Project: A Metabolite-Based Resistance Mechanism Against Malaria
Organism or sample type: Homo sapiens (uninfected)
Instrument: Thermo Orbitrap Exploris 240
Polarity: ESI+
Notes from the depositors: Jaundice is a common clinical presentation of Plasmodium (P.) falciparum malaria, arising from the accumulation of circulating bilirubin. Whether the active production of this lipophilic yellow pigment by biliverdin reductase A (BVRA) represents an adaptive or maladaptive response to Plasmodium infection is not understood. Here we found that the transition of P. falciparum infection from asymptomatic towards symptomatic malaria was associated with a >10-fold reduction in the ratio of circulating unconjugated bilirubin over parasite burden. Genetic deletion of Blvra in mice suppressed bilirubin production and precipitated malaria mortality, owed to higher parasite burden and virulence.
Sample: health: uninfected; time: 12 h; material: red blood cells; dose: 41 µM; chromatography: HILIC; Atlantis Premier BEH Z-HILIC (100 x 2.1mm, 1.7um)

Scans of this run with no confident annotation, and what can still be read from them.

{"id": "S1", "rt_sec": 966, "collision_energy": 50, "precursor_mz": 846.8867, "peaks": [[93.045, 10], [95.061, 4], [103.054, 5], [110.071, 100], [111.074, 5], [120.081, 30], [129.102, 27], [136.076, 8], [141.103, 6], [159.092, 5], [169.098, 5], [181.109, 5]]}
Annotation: Fragments with one fitting formula: 169.098 C8H13N2O2+, 159.092 C10H11N2+, 141.103 C7H13N2O+, 136.076 C8H10NO+, 129.102 C6H13N2O+, 120.081 C8H10N+, 110.071 C5H8N3+, 93.045 C5H5N2+. No formula scored well. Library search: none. The spectrum may be mixed.

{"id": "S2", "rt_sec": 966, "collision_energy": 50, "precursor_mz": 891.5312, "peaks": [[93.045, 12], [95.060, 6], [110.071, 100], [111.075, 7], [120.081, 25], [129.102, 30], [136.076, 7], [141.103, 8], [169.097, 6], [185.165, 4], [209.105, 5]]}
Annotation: Fragments with one fitting formula: 169.097 C8H13N2O2+, 141.103 C7H13N2O+, 136.076 C8H10NO+, 129.102 C6H13N2O+, 120.081 C8H10N+, 110.071 C5H8N3+, 95.060 C5H7N2+, 93.045 C5H5N2+. No formula scored well. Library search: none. The spectrum may be mixed.

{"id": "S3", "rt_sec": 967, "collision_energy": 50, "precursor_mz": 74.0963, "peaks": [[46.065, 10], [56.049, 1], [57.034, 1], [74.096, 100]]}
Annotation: Composition C4H12N+; not identified further. Likely class: Organonitrogen compounds.
Annotated peaks: 46.065 C2H8N+; 74.096 C4H12N+ precursor

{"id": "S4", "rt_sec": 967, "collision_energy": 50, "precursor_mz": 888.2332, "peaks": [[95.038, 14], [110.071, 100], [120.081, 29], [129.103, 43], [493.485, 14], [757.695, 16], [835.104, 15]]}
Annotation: Fragments with one fitting formula: 120.081 C8H10N+, 110.071 C5H8N3+. No formula scored well. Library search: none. The spectrum may be mixed.

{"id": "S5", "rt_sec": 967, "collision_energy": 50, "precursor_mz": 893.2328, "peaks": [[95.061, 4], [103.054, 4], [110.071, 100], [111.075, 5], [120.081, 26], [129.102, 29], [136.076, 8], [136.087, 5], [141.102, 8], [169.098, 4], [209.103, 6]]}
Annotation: Fragments with one fitting formula: 141.102 C7H13N2O+, 136.076 C8H10NO+, 129.102 C6H13N2O+, 120.081 C8H10N+, 110.071 C5H8N3+. No formula scored well. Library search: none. The spectrum may be mixed.

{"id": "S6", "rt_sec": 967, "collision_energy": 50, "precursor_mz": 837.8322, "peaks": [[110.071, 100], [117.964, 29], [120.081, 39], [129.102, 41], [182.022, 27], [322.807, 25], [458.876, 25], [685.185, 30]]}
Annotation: Fragments with one fitting formula: 129.102 C6H13N2O+, 120.081 C8H10N+, 110.071 C5H8N3+. No formula scored well. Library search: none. The spectrum may be mixed.

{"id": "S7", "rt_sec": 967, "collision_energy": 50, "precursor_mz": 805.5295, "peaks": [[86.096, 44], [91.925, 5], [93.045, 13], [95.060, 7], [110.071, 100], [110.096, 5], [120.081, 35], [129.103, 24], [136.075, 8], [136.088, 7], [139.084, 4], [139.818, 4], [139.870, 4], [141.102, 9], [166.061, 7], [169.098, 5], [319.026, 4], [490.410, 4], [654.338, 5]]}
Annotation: Fragments with one fitting formula: 166.061 C7H8N3O2+, 141.102 C7H13N2O+, 136.075 C8H10NO+, 129.103 C6H13N2O+, 120.081 C8H10N+, 110.096 C7H12N+, 110.071 C5H8N3+, 95.060 C5H7N2+, 93.045 C5H5N2+, 86.096 C5H12N+. No formula scored well. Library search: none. The spectrum may be mixed.

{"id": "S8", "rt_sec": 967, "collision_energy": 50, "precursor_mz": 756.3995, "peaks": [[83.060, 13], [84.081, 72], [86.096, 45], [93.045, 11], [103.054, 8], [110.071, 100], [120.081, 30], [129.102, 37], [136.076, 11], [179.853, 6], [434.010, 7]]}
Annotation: Fragments with one fitting formula: 136.076 C8H10NO+, 129.102 C6H13N2O+, 120.081 C8H10N+, 110.071 C5H8N3+, 103.054 C8H7+, 93.045 C5H5N2+, 86.096 C5H12N+, 84.081 C5H10N+, 83.060 C4H7N2+. No formula scored well. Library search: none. The spectrum may be mixed.

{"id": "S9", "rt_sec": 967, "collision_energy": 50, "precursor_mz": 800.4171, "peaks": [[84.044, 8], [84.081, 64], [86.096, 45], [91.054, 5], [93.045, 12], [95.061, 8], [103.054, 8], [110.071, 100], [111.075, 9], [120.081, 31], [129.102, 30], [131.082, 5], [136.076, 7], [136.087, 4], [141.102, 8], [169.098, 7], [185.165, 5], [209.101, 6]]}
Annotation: Fragments with one fitting formula: 169.098 C8H13N2O2+, 141.102 C7H13N2O+, 136.076 C8H10NO+, 129.102 C6H13N2O+, 120.081 C8H10N+, 110.071 C5H8N3+, 103.054 C8H7+, 95.061 C5H7N2+, 93.045 C5H5N2+, 91.054 C7H7+, 86.096 C5H12N+, 84.081 C5H10N+, 84.044 C4H6NO+. No formula scored well. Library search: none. The spectrum may be mixed.

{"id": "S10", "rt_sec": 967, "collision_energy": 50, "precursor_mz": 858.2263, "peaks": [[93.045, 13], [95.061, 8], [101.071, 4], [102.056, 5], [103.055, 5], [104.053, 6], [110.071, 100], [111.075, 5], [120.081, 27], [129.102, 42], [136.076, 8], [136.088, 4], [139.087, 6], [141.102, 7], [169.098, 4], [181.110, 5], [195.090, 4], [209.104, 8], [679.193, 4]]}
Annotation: Fragments with one fitting formula: 141.102 C7H13N2O+, 136.076 C8H10NO+, 129.102 C6H13N2O+, 120.081 C8H10N+, 110.071 C5H8N3+, 95.061 C5H7N2+, 93.045 C5H5N2+. No formula scored well. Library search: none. The spectrum may be mixed.

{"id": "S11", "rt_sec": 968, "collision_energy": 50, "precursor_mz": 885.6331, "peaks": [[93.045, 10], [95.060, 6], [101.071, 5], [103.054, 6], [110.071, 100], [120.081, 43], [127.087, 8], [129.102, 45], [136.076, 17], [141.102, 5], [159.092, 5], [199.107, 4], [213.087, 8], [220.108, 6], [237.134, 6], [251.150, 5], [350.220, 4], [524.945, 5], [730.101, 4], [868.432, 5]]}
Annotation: Fragments with one fitting formula: 159.092 C10H11N2+, 136.076 C8H10NO+, 129.102 C6H13N2O+, 120.081 C8H10N+, 110.071 C5H8N3+, 103.054 C8H7+, 95.060 C5H7N2+, 93.045 C5H5N2+. No formula scored well. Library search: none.

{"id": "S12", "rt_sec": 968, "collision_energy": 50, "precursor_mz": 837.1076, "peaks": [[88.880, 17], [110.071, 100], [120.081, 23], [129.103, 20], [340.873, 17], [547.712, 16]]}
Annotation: Fragments with one fitting formula: 129.103 C6H13N2O+, 120.081 C8H10N+, 110.071 C5H8N3+. No formula scored well. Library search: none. The spectrum may be mixed.

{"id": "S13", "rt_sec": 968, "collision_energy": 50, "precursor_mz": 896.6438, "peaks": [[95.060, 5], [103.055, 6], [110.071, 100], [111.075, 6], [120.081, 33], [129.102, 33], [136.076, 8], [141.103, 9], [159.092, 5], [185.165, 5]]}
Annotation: Fragments with one fitting formula: 159.092 C10H11N2+, 136.076 C8H10NO+, 129.102 C6H13N2O+, 120.081 C8H10N+, 110.071 C5H8N3+, 103.055 C8H7+. No formula scored well. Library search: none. The spectrum may be mixed.

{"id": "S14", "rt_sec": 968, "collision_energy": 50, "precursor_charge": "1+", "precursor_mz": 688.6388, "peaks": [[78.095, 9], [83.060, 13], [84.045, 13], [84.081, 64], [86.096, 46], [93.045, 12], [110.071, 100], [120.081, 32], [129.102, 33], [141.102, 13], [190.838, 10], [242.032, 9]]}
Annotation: Fragments with one fitting formula: 141.102 C7H13N2O+, 129.102 C6H13N2O+, 110.071 C5H8N3+, 93.045 C5H5N2+, 86.096 C5H12N+, 84.081 C5H10N+, 84.045 C4H6NO+, 83.060 C4H7N2+. No formula scored well. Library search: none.

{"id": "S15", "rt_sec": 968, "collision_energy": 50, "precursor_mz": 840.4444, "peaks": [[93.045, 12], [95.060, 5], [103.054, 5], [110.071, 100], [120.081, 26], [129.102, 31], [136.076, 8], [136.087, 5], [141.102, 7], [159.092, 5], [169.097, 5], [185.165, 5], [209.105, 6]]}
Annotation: Fragments with one fitting formula: 169.097 C8H13N2O2+, 141.102 C7H13N2O+, 136.076 C8H10NO+, 129.102 C6H13N2O+, 120.081 C8H10N+, 110.071 C5H8N3+, 95.060 C5H7N2+, 93.045 C5H5N2+. No formula scored well. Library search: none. The spectrum may be mixed.

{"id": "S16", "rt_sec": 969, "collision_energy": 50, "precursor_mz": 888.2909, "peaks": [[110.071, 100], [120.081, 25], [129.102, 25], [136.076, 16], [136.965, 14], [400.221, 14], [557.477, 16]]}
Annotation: Fragments with one fitting formula: 136.076 C8H10NO+, 129.102 C6H13N2O+, 120.081 C8H10N+, 110.071 C5H8N3+. No formula scored well. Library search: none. The spectrum may be mixed.

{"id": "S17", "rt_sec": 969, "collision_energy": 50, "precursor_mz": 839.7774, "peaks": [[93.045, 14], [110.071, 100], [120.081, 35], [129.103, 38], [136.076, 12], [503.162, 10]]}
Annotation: Fragments with one fitting formula: 136.076 C8H10NO+, 120.081 C8H10N+, 110.071 C5H8N3+, 93.045 C5H5N2+. No formula scored well. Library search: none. The spectrum may be mixed.

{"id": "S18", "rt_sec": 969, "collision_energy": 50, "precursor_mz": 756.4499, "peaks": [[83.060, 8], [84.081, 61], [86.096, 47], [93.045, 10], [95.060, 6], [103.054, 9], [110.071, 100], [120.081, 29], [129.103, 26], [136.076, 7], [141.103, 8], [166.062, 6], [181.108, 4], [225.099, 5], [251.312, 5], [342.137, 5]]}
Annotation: Fragments with one fitting formula: 136.076 C8H10NO+, 129.103 C6H13N2O+, 120.081 C8H10N+, 110.071 C5H8N3+, 103.054 C8H7+, 95.060 C5H7N2+, 93.045 C5H5N2+, 86.096 C5H12N+, 84.081 C5H10N+, 83.060 C4H7N2+. No formula scored well. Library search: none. The spectrum may be mixed.

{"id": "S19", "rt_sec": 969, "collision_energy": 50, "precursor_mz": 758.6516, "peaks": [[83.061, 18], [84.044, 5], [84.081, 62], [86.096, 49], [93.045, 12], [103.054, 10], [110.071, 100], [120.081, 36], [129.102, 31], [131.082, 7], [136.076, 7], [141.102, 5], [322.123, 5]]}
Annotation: Fragments with one fitting formula: 131.082 C5H11N2O2+, 129.102 C6H13N2O+, 120.081 C8H10N+, 110.071 C5H8N3+, 103.054 C8H7+, 93.045 C5H5N2+, 86.096 C5H12N+, 84.081 C5H10N+, 84.044 C4H6NO+, 83.061 C4H7N2+. No formula scored well. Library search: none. The spectrum may be mixed.

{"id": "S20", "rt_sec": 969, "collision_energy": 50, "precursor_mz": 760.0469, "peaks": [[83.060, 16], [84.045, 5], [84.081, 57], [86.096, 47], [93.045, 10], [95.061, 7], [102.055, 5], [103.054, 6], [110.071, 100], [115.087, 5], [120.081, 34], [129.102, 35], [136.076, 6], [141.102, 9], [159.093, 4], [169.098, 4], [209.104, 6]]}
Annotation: Fragments with one fitting formula: 141.102 C7H13N2O+, 136.076 C8H10NO+, 129.102 C6H13N2O+, 120.081 C8H10N+, 110.071 C5H8N3+, 103.054 C8H7+, 102.055 C4H8NO2+, 95.061 C5H7N2+, 93.045 C5H5N2+, 86.096 C5H12N+, 84.081 C5H10N+, 84.045 C4H6NO+, 83.060 C4H7N2+. No formula scored well. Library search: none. The spectrum may be mixed.

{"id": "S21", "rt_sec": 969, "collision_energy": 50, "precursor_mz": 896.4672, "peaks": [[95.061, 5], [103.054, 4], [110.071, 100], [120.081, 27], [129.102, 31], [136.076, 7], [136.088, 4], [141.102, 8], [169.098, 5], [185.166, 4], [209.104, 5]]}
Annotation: Fragments with one fitting formula: 141.102 C7H13N2O+, 136.076 C8H10NO+, 129.102 C6H13N2O+, 120.081 C8H10N+, 110.071 C5H8N3+, 95.061 C5H7N2+. No formula scored well. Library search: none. The spectrum may be mixed.

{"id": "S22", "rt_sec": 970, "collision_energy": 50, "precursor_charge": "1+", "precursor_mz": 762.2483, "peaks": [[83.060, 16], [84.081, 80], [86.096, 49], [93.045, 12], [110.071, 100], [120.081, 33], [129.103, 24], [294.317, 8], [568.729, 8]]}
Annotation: Fragments with one fitting formula: 129.103 C6H13N2O+, 120.081 C8H10N+, 110.071 C5H8N3+, 86.096 C5H12N+, 84.081 C5H10N+, 83.060 C4H7N2+. No formula scored well. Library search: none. The spectrum may be mixed.
